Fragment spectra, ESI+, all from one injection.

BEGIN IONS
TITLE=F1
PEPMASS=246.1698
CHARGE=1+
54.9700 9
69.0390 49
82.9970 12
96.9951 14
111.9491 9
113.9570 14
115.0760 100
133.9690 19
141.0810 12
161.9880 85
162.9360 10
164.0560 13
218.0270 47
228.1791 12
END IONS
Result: Best ion formula, uncertain: C12H24NO4+. Much of the strong signal is not assigned to this ion. Retention time: 3486 s.

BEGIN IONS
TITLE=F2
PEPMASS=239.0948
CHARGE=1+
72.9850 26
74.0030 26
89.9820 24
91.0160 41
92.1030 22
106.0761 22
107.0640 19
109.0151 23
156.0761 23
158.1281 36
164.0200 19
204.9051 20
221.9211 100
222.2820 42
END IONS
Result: Formula: undetermined. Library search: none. Retention time: 3486 s.

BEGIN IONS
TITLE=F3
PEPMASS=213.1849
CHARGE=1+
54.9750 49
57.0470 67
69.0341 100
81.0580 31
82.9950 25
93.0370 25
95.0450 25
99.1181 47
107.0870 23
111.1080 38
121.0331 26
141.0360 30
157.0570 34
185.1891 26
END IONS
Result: Best ion formula, uncertain: C13H25O2+. Much of the strong signal is not assigned to this ion. Retention time: 3486 s.

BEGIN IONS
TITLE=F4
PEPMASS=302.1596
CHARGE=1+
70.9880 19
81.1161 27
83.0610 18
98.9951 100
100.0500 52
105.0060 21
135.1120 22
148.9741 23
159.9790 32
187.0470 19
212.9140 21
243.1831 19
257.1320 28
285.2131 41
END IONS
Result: Ion formula C14H24NO6+; adduct and structure open. A better scan would help confirm this. Much of the strong signal is not assigned to this ion. Retention time: 3487 s.

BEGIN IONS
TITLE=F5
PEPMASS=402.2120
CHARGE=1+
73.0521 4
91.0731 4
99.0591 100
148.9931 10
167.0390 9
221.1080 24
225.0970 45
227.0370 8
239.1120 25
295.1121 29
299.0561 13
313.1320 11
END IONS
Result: Best ion formula, uncertain: C19H32NO8+. A better scan would help confirm this. Much of the strong signal is not assigned to this ion. Retention time: 3488 s.

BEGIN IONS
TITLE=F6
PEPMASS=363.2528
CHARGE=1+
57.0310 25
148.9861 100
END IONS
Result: Ion formula C22H35O4+; adduct and structure open. A better scan would help confirm this. Much of the strong signal is not assigned to this ion. Retention time: 3488 s.

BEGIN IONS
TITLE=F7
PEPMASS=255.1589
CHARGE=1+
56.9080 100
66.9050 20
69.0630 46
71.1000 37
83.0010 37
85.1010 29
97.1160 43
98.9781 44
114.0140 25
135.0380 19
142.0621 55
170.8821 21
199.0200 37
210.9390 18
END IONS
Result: Formula: undetermined. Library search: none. Retention time: 3488 s.

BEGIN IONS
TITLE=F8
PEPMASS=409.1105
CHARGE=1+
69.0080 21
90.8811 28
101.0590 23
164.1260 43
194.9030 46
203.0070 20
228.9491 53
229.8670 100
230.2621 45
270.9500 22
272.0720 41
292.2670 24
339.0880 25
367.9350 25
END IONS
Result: Formula: undetermined. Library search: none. Retention time: 3488 s.

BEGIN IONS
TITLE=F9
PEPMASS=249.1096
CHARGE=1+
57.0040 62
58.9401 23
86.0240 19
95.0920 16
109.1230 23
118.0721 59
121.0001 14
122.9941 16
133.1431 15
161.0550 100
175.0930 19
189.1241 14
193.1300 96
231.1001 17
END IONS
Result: Best ion formula, uncertain: C12H18NaO4+. Much of the strong signal is not assigned to this ion. Retention time: 3489 s.

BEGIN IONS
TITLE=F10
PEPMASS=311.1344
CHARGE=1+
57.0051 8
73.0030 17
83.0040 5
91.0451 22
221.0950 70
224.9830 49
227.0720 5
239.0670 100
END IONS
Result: Likely siloxane background ion. A better scan would help confirm this. Estimated probability 0.93. Retention time: 3489 s.

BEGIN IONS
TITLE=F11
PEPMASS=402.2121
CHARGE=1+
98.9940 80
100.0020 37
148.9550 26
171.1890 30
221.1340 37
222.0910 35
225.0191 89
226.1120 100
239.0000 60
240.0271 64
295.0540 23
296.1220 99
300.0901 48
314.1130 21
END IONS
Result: Best ion formula, uncertain: C19H32NO8+. A better scan would help confirm this. Much of the strong signal is not assigned to this ion. Retention time: 3489 s.

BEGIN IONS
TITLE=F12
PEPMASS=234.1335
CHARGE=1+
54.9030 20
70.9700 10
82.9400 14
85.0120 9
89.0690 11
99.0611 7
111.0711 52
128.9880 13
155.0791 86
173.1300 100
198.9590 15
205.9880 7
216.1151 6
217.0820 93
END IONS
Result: Best ion formula, uncertain: C10H20NO5+. Another ion of the same compound would help confirm this. Much of the strong signal is not assigned to this ion. Retention time: 3489 s.

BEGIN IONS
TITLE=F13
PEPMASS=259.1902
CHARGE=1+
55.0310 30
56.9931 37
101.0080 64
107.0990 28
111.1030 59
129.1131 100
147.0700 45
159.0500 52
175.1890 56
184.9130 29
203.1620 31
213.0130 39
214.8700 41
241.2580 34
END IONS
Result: Formula: undetermined. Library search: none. Retention time: 3489 s.

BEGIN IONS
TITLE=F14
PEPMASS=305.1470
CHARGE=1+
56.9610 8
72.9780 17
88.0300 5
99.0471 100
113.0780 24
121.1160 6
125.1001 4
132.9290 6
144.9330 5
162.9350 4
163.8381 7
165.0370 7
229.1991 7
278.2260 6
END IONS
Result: Best ion formula, uncertain: C14H22N2NaO4+. Another ion of the same compound would help confirm this. Much of the strong signal is not assigned to this ion. Retention time: 3489 s.

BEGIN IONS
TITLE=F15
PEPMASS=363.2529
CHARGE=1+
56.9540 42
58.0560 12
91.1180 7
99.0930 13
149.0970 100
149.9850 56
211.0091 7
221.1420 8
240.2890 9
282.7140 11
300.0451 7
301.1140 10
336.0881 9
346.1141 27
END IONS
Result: Best ion formula, uncertain: C22H35O4+. Much of the strong signal is not assigned to this ion. Retention time: 3489 s.

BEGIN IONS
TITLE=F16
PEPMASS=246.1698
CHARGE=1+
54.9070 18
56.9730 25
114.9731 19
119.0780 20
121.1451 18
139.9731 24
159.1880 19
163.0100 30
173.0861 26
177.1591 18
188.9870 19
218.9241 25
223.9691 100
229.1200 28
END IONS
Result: Best ion formula, uncertain: C12H24NO4+. Much of the strong signal is not assigned to this ion. Retention time: 3490 s.

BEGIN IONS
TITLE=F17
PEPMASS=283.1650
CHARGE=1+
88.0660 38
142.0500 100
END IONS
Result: Best ion formula, uncertain: C14H23N2O4+. Estimated probability 0.68. Retention time: 3490 s.
Annotated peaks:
142.0500 C6H8NO3+

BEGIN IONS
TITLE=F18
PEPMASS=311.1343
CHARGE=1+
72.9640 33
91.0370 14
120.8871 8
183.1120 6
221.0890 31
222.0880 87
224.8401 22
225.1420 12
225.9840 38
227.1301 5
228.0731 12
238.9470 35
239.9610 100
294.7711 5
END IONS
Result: Likely siloxane background ion. A better scan would help confirm this. Estimated probability 0.93. Retention time: 3490 s.

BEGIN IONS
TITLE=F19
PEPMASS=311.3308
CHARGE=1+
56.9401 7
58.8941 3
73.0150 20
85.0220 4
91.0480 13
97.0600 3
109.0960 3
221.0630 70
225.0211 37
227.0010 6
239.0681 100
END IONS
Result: Likely siloxane background ion. A better scan would help confirm this. Estimated probability 0.93. Retention time: 3490 s.

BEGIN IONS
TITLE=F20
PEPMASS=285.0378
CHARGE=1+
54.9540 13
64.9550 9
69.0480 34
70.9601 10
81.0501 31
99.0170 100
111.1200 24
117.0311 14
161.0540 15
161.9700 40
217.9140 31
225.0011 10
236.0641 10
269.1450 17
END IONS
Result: Formula: undetermined. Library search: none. Retention time: 3490 s.

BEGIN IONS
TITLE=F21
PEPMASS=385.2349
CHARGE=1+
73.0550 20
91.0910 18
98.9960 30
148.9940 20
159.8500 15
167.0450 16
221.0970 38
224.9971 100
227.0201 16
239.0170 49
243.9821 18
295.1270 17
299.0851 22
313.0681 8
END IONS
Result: Ion formula C22H34NaO4+; adduct and structure open. Another ion of the same compound would help confirm this. Much of the strong signal is not assigned to this ion. Retention time: 3490 s.

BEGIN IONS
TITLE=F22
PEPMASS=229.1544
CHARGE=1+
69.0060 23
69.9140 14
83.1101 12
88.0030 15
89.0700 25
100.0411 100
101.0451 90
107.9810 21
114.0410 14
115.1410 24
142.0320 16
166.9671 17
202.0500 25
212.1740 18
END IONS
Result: Best ion formula, uncertain: C11H21N2O3+. A better scan would help confirm this. Much of the strong signal is not assigned to this ion. Retention time: 3490 s.

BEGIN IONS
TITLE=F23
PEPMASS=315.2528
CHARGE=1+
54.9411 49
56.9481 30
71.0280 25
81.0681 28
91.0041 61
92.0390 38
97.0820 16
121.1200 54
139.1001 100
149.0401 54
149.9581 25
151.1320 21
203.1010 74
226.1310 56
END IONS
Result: Best ion formula, uncertain: C18H35O4+. A better scan would help confirm this. Much of the strong signal is not assigned to this ion. Retention time: 3491 s.

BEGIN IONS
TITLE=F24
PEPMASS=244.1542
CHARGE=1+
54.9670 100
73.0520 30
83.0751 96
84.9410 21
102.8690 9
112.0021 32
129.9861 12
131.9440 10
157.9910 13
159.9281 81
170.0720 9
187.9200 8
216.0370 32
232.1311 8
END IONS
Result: Best ion formula, uncertain: C12H22NO4+. Much of the strong signal is not assigned to this ion. Retention time: 3491 s.

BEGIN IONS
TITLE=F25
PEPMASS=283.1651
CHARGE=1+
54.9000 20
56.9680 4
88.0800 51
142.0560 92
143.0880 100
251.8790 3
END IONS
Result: Best ion formula, uncertain: C14H23N2O4+. A better scan would help confirm this. Much of the strong signal is not assigned to this ion. Retention time: 3491 s.

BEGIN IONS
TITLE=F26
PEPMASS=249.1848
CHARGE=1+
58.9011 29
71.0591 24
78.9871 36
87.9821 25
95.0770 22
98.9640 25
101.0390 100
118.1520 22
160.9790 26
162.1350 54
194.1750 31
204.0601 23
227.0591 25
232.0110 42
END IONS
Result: Best ion formula, uncertain: C16H25O2+. Much of the strong signal is not assigned to this ion. Retention time: 3491 s.

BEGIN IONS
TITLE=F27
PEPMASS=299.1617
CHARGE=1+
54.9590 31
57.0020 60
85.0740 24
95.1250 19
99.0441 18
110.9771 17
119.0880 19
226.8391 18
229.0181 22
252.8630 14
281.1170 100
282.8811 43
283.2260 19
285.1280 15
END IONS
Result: Best ion formula, uncertain: C17H24NaO3+. Another ion of the same compound would help confirm this. Retention time: 3491 s.

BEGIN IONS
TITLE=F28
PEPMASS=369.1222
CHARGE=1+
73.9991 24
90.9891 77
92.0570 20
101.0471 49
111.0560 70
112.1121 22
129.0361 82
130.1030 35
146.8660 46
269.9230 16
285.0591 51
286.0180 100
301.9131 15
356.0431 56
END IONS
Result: Formula: undetermined. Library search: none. Retention time: 3492 s.

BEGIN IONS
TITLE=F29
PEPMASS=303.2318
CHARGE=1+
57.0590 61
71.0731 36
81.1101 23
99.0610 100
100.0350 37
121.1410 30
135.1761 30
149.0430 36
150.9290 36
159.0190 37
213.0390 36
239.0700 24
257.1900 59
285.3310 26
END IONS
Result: Best ion formula, uncertain: C20H31O2+. Much of the strong signal is not assigned to this ion. Retention time: 3492 s.

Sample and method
Species: Homo sapiens
MS platform: Orbitrap Eclipse
Material: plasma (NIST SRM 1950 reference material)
Method: MS/MS in quadrupole linear ion trap
Project: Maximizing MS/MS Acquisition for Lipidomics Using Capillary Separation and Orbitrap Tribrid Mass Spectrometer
